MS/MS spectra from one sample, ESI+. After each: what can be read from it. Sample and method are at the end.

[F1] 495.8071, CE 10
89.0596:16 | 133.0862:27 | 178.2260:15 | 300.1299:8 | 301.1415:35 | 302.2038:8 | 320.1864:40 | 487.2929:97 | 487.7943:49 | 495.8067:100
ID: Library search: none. Formula: undetermined. Low-mass fragments fit 133.0862 C6H13O3+, 89.0596 C4H9O2+. Possible markers: 133.0862 (polyethylene glycol unit), 89.0596 (polyethylene glycol unit).

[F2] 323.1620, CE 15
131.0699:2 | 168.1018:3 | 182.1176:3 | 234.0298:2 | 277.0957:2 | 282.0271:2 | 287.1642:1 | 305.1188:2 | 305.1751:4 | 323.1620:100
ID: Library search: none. Formula: undetermined.

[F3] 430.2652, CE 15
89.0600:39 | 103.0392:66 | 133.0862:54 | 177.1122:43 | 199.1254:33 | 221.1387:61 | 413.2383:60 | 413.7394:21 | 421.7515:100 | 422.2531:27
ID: Ion C18H40NO10+, likely [M+NH4]+ of C18H36O10; structure open. A better scan would help confirm this.

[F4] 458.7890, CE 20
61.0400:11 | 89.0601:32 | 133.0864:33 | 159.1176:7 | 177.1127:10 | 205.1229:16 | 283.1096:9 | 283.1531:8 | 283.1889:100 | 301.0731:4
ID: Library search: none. Formula: undetermined. Low-mass fragments fit 133.0864 C6H13O3+, 89.0601 C4H9O2+. Possible markers: 133.0864 (polyethylene glycol unit), 89.0601 (polyethylene glycol unit).

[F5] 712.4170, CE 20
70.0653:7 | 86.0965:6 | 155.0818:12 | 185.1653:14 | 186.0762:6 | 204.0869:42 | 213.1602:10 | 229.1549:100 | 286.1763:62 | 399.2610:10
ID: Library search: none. Candidate ion formulas, none certain: C37H59N3NaO9+ (94% of fragment height). Low-mass fragments fit 155.0818 C7H11N2O2+, 86.0965 C5H12N+, 70.0653 C4H8N+.

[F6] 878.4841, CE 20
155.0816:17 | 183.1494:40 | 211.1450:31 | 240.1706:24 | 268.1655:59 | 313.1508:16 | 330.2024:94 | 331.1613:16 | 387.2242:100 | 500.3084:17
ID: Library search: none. Formula: undetermined. Low-mass fragments fit 155.0816 C7H11N2O2+.

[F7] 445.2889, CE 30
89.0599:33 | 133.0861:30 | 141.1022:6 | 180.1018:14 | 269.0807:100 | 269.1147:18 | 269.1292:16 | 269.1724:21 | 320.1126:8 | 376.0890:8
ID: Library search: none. Formula: undetermined. Low-mass fragments fit 141.1022 C7H13N2O+, 133.0861 C6H13O3+, 89.0599 C4H9O2+. Possible markers: 133.0861 (polyethylene glycol unit), 89.0599 (polyethylene glycol unit).

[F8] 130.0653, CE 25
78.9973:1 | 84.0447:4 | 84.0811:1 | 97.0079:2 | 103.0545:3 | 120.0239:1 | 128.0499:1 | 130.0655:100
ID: The ion is C9H8N+.

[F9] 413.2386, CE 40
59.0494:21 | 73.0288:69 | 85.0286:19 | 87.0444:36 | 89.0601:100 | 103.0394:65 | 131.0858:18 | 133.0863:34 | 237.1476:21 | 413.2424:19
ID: Ion formula probably C18H37O10+. Another ion of the same compound would help confirm this.

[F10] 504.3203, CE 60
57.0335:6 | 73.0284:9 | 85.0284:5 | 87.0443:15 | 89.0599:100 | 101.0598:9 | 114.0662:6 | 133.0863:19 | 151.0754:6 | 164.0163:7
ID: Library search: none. Formula: undetermined. Low-mass fragments fit 133.0863 C6H13O3+, 89.0599 C4H9O2+, 87.0443 C4H7O2+. Possible markers: 133.0863 (polyethylene glycol unit), 89.0599 (polyethylene glycol unit).

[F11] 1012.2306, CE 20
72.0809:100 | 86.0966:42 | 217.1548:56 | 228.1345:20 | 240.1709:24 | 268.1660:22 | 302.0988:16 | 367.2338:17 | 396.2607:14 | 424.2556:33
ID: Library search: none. Formula: undetermined. Low-mass fragments fit 86.0966 C5H12N+, 72.0809 C4H10N+. Possible markers: 86.0966 (leucine or isoleucine immonium).

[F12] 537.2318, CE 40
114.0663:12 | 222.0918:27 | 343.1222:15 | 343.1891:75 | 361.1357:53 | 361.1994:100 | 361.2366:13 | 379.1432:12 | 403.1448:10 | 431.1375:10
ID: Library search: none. Formula: undetermined. Neutral losses: C6H8O6 to 361.1994. Low-mass fragments fit 114.0663 C4H8N3O+.

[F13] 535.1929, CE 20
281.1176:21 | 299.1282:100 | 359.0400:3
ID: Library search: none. Candidate ion formulas, none certain: C28H32NaO9+ (100% of fragment height).

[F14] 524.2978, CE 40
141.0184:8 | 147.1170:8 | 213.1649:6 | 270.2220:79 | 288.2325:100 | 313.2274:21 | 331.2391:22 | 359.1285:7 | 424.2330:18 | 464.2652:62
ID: Ion C26H42N3O8+, likely [M+H]+ of C26H41N3O8; structure open. Class: Steroids and steroid derivatives.

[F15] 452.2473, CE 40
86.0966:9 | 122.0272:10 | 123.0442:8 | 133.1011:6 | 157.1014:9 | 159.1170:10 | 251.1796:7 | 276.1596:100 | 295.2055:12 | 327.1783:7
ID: Ion formula probably C18H39NNaO10+. Another ion of the same compound would help confirm this. Some main peaks are unassigned, so the spectrum may be mixed.

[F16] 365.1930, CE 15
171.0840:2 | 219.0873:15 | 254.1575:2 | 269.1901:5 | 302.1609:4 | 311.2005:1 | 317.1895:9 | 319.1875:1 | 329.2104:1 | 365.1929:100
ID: Ion C16H33N2O3S2+, likely [M+H]+ of C16H32N2O3S2; structure open. A better scan would help confirm this.
Chance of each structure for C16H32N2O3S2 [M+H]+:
CSCCC(CCCCC(=O)NCCCCC(N)C(=O)O)SC (in silico), p=13%
not listed, p=87%

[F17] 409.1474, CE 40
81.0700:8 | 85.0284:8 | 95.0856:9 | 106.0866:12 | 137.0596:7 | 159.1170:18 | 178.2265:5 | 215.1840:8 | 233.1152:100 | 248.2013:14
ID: Ion formula probably C18H26NaO9+.

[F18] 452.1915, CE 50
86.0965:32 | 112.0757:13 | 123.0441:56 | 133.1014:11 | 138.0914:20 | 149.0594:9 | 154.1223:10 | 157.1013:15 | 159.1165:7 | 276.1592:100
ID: Ion formula probably C22H30NO9+.

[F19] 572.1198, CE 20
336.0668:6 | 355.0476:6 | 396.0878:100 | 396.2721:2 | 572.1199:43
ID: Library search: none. Candidate ion formulas, none certain: C30H22NO11+ (86% of fragment height). Neutral losses: C6H8O6 to 396.0878.

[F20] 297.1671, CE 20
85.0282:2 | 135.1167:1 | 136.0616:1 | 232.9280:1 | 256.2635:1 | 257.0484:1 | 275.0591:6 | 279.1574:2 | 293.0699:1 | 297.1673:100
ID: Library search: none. Formula: undetermined. Neutral losses: H2O to 279.1574. Low-mass fragments fit 136.0616 C5H6N5+, 135.1167 C10H15+, 85.0282 C4H5O2+. Possible markers: 136.0616 (protonated adenine).

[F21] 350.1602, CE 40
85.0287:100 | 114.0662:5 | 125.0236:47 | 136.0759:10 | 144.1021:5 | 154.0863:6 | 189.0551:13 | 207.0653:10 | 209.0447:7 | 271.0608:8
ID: Ion C18H24NO6+, likely [M+H]+ of C18H23NO6; structure open.

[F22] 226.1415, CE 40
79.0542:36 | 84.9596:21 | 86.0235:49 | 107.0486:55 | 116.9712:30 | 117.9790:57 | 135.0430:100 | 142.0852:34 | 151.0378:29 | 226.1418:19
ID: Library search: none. Formula: undetermined.

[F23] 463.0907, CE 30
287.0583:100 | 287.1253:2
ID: Tentatively Oxazepam glucuronide, O=C1Nc2ccc(Cl)cc2C(c2ccccc2)=NC1OC1OC(C(=O)O)C(O)C(O)C1O or a related isomer (C21H19ClN2O8, [M+H]+).
Chance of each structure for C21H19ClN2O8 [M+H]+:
Oxazepam glucuronide, O=C1Nc2ccc(Cl)cc2C(c2ccccc2)=NC1OC1OC(C(=O)O)C(O)C(O)C1O, p=58%
not listed, p=42%

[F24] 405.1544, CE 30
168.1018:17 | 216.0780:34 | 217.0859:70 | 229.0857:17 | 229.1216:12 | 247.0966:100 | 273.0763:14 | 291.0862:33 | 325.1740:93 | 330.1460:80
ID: Ion C21H25O8+, likely [M+H]+ of C21H24O8; structure open. A better scan would help confirm this.

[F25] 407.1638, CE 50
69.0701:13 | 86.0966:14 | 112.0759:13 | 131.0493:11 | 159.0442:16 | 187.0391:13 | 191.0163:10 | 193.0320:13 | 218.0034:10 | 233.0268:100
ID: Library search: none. Candidate ion formulas, none certain: C20H27N2O5S+ (100% of fragment height). Top candidate: [M+H]+ of C20H26N2O5S. Low-mass fragments fit 112.0759 C6H10NO+, 86.0966 C5H12N+, 69.0701 C5H9+.

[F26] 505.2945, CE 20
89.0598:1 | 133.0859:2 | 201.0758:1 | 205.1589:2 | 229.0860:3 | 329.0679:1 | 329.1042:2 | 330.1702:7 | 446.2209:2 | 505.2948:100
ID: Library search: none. Formula: undetermined. Neutral losses: C3H9N to 446.2209. Low-mass fragments fit 133.0859 C6H13O3+, 89.0598 C4H9O2+. Possible markers: 133.0859 (polyethylene glycol unit), 89.0598 (polyethylene glycol unit).

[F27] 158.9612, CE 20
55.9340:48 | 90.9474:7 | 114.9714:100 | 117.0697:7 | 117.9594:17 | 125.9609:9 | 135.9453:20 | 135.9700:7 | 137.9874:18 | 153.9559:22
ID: Likely inorganic or metal-containing ion.

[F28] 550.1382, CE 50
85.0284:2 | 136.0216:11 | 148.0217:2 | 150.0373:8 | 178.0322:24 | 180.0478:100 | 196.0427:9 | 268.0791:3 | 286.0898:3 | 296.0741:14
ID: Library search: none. Candidate ion formulas, none certain: C25H28NO11S+ (97% of fragment height).

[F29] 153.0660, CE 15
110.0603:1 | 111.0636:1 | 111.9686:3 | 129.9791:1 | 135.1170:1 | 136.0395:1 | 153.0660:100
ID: The ion is C7H9N2O2+.

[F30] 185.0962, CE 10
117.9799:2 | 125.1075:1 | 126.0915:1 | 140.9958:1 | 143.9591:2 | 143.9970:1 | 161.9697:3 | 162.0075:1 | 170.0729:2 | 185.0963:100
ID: The ion is C13H13O+. Possibly formed in the source.

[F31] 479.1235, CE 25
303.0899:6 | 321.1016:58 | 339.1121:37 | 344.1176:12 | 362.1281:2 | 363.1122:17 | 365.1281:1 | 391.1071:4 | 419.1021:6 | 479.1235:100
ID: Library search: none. Candidate ion formulas, none certain: C20H23N4O8S+ (94% of fragment height). Neutral losses: C2H4O2 to 419.1021.

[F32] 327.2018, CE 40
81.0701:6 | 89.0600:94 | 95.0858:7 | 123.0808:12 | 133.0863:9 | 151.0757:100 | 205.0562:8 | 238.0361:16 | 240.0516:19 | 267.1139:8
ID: Tentatively heptaethylene glycol, OCCOCCOCCOCCOCCOCCOCCO (C14H30O8, [M+H]+).
Chance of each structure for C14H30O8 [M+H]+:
heptaethylene glycol, OCCOCCOCCOCCOCCOCCOCCO, p=62%
not listed, p=38%

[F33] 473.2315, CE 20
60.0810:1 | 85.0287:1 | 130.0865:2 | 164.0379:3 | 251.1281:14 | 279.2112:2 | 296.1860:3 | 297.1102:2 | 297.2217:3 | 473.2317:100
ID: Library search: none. Candidate ion formulas, none certain: C22H37N2O7S+ (95% of fragment height). Low-mass fragments fit 130.0865 C6H12NO2+, 85.0287 C4H5O2+, 60.0810 C3H10N+.

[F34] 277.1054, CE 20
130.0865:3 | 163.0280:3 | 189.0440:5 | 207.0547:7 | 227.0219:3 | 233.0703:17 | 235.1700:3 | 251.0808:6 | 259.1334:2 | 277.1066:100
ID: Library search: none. Formula: undetermined. Low-mass fragments fit 130.0865 C6H12NO2+.

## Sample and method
Organism listed for the study: Homo sapiens
Project: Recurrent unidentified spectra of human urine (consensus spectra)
